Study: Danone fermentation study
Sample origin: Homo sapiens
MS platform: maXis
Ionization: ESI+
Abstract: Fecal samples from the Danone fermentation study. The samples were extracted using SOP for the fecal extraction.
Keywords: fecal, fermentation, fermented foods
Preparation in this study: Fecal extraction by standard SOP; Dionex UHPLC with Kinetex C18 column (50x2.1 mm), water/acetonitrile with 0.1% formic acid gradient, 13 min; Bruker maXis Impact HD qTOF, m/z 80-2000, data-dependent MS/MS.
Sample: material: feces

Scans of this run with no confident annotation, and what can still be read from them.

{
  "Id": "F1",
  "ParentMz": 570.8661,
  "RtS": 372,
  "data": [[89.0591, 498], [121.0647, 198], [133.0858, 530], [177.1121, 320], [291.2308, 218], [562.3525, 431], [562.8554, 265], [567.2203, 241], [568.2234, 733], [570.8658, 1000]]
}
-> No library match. No confident formula. By mass alone: 89.0591 C4H9O2+. Often a marker: 89.0591 (polyethylene glycol unit); isomers are possible.

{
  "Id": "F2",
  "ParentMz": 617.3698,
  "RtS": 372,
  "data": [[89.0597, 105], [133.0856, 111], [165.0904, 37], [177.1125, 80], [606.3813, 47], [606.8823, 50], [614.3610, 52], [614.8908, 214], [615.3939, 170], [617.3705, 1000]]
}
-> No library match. No confident formula. By mass alone: 89.0597 C4H9O2+. Often a marker: 89.0597 (polyethylene glycol unit); isomers are possible.

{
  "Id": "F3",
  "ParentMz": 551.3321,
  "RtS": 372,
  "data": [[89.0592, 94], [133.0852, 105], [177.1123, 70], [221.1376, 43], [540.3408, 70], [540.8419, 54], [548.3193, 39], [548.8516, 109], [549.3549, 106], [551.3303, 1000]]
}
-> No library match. No confident formula. By mass alone: 89.0592 C4H9O2+. Often a marker: 89.0592 (polyethylene glycol unit); isomers are possible.

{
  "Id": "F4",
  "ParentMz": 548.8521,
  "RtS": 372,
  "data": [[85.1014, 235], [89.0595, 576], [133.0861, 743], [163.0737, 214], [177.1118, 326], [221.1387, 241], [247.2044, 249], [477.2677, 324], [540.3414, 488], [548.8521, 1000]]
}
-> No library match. No confident formula. By mass alone: 133.0861 C6H13O3+, 89.0595 C4H9O2+, 85.1014 C6H13+. Often a marker: 133.0861 (polyethylene glycol unit), 89.0595 (polyethylene glycol unit); isomers are possible.

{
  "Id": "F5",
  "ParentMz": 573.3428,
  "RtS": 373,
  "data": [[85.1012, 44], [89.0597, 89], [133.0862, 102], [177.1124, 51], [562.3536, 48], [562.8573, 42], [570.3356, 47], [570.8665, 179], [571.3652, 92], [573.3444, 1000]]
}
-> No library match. No confident formula. By mass alone: 133.0862 C6H13O3+, 89.0597 C4H9O2+, 85.1012 C6H13+. Often a marker: 133.0862 (polyethylene glycol unit), 89.0597 (polyethylene glycol unit); isomers are possible.

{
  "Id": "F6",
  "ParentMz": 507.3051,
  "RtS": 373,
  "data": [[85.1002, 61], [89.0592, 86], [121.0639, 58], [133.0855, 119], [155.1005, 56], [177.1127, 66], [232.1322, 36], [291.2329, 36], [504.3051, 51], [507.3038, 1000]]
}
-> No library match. No confident formula. By mass alone: 89.0592 C4H9O2+, 85.1002 C6H13+. Often a marker: 89.0592 (polyethylene glycol unit); isomers are possible.

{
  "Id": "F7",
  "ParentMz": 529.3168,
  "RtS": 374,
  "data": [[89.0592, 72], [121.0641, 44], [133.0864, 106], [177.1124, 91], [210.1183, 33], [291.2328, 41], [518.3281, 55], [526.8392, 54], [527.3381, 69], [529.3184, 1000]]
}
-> Best ion formula, uncertain: C31H45O7+. This scan alone may not settle the call.

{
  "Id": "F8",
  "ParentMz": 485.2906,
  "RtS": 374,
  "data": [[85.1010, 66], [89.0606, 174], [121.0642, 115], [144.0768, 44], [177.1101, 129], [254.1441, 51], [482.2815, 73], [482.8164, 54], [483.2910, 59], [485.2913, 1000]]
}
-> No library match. No confident formula. By mass alone: 85.1010 C6H13+.

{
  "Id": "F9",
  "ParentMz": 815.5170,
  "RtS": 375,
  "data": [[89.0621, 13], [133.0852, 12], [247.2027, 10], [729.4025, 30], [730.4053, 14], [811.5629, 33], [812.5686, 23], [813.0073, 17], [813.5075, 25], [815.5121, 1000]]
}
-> Best ion formula, uncertain: C41H76NaO14+. This ion alone may not settle the call.

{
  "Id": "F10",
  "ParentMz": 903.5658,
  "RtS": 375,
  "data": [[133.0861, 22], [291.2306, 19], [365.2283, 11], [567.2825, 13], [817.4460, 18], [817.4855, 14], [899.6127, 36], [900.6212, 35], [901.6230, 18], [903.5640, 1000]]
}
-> Best ion formula, uncertain: C45H84NaO16+. This ion alone may not settle the call.

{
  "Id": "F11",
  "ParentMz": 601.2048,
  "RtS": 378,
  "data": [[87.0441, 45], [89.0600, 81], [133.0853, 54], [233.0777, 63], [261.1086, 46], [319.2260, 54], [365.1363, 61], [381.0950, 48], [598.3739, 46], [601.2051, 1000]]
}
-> Best ion formula, uncertain: C32H34NaO10+. This scan alone may not settle the call.

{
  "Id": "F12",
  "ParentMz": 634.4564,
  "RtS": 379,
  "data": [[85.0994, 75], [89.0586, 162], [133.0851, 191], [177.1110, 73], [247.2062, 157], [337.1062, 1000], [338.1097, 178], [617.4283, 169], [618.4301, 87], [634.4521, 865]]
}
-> Best ion formula, uncertain: C33H64NO10+. This scan alone may not settle the call.

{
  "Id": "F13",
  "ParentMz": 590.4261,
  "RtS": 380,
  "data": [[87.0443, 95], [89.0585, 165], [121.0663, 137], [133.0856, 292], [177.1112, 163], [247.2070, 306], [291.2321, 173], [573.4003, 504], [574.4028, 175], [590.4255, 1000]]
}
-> Likely formula C31H56O9 ([M+NH4]+, ion C31H60NO9+).
Chance of each structure for C31H56O9 [M+NH4]+: CCCCCCCCCc1ccc(OCCOCCOCCOCCOCCOCCOCCOCCO)cc1 0.19 | CCCCCCC(C)(C)c1ccc(OCCOCCOCCOCCOCCOCCOCCOCCO)cc1 0.10 | other 0.71

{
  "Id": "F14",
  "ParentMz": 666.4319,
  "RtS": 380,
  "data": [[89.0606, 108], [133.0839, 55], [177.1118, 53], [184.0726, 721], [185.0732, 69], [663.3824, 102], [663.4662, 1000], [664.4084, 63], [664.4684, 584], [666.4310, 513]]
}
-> The ion is C33H65NO10P+. This scan alone may not settle the call.

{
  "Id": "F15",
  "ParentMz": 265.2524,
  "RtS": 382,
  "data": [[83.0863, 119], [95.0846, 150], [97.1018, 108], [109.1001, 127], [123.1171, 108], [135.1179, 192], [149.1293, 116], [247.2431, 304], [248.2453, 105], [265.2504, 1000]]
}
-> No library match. No confident formula. By mass alone: 123.1171 C9H15+, 109.1001 C8H13+, 97.1018 C7H13+, 95.0846 C7H11+, 83.0863 C6H11+.
